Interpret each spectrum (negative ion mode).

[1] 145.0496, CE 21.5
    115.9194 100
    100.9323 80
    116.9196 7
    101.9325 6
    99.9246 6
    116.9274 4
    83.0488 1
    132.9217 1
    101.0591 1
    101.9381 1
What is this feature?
Reads as inorganic or metal-containing ion. Confidence 0.80. The spectrum may be mixed. Elutes at 2.9 min.

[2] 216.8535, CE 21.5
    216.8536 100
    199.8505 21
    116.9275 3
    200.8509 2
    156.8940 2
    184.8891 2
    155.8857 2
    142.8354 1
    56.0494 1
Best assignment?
Reads as inorganic or metal-containing ion. Confidence 0.80. Elutes at 2.9 min.

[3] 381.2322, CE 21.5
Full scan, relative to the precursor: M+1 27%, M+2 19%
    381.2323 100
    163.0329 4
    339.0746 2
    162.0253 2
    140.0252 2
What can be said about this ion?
Tentative composition C18H37O6S-. Another ion of the same compound would help confirm this. Elutes at 2.9 min.

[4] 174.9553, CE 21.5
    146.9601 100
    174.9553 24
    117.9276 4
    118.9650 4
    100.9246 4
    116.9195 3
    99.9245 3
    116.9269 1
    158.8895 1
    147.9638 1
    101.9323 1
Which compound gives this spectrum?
Reads as inorganic or metal-containing ion. Confidence 0.80. Elutes at 2.9 min.

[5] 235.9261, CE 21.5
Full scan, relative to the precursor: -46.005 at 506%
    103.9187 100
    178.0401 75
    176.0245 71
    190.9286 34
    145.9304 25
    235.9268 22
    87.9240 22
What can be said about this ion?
Reads as inorganic or metal-containing ion. Confidence 0.80. Elutes at 2.9 min.

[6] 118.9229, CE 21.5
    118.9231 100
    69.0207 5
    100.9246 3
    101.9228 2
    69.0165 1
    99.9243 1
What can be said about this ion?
Reads as inorganic or metal-containing ion. Confidence 0.80. Elutes at 2.9 min.

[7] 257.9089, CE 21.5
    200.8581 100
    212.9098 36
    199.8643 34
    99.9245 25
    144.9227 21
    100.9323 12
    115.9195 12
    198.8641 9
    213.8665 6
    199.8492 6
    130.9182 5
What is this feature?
Reads as inorganic or metal-containing ion. Confidence 0.80. Elutes at 2.9 min.

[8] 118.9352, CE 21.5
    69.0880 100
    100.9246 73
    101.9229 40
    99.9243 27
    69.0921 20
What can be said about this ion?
Reads as inorganic or metal-containing ion. Confidence 0.80. The spectrum may be mixed. Elutes at 2.9 min.

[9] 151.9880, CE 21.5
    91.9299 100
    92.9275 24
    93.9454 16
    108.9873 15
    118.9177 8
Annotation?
Reads as inorganic or metal-containing ion. Confidence 0.80. Elutes at 2.9 min.

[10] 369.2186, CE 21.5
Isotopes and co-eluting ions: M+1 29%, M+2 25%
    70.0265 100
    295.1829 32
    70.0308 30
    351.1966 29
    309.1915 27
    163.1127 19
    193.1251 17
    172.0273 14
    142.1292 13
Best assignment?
Tentative composition C22H29N2O3-. A better scan would help confirm this. Elutes at 2.9 min.

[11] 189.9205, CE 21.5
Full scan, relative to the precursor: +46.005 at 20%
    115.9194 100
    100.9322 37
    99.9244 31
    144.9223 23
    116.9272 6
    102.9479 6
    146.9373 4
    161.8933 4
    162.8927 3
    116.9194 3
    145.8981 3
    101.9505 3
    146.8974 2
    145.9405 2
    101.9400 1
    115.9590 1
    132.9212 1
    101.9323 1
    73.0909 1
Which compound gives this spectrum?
Reads as inorganic or metal-containing ion. Confidence 0.80. Elutes at 2.9 min.

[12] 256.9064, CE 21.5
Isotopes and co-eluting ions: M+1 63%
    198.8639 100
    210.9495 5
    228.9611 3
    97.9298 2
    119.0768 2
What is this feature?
Reads as inorganic or metal-containing ion. A better scan would help confirm this. Confidence 0.78. Elutes at 2.9 min.

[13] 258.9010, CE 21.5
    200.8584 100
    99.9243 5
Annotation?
Reads as inorganic or metal-containing ion. A better scan would help confirm this. Confidence 0.78. Elutes at 3.0 min.

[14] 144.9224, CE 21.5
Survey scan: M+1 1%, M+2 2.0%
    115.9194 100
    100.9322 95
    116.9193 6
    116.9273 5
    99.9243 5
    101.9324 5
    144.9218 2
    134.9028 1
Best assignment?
Reads as inorganic or metal-containing ion. Confidence 0.80. Elutes at 3.0 min.

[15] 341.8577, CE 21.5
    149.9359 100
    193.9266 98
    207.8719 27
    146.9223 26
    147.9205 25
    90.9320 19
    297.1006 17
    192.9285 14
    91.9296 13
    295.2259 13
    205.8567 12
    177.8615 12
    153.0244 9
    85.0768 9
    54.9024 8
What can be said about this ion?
Reads as inorganic or metal-containing ion. Confidence 0.80. Elutes at 2.9 min.

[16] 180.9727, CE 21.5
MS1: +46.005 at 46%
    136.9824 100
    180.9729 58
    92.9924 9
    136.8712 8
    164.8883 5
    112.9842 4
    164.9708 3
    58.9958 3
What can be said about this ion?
Reads as inorganic or metal-containing ion. Confidence 0.80. Elutes at 3.0 min.

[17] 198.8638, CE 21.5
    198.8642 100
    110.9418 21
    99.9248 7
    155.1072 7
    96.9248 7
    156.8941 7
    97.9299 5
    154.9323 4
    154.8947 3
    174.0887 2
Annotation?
Reads as inorganic or metal-containing ion. Confidence 0.80. The spectrum may be mixed. Elutes at 2.9 min.

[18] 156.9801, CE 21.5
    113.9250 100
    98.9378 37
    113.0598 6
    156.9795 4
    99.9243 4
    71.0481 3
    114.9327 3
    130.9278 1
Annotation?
Reads as inorganic or metal-containing ion. Confidence 0.80. Elutes at 2.9 min.

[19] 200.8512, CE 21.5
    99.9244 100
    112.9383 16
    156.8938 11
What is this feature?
Reads as inorganic or metal-containing ion. A better scan would help confirm this. Confidence 0.78. The spectrum may be mixed. Elutes at 2.9 min.

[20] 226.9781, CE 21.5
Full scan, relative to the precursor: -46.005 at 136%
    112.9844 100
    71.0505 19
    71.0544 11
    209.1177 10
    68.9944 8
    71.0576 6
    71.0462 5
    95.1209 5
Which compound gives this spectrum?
Reads as inorganic or metal-containing ion. A better scan would help confirm this. Confidence 0.78. Elutes at 2.9 min.

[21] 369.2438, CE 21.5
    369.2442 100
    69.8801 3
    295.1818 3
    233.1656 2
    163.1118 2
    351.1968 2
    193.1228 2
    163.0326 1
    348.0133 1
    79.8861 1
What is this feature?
Composition C24H33O3-; not identified further. A better scan would help confirm this. The spectrum may be mixed. Elutes at 2.9 min.

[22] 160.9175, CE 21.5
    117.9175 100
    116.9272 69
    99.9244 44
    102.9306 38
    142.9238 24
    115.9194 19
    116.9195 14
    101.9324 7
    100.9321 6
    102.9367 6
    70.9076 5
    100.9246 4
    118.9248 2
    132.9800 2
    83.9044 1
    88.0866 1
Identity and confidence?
Reads as inorganic or metal-containing ion. Confidence 0.80. The spectrum may be mixed. Elutes at 2.9 min.

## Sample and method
Organism or sample type: Solanum lycopersicum
Mass spectrometer: Thermo Q Exactive Plus Orbitrap
Study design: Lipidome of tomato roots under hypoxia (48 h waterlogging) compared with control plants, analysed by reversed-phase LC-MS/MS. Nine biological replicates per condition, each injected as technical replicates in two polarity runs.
Run details: strain: Moneymaker; material: roots; extract: isopropanol/chloroform/methanol lipid extraction; treatment: control (no waterlogging); method: C30 reversed phase, negative mode
Dataset: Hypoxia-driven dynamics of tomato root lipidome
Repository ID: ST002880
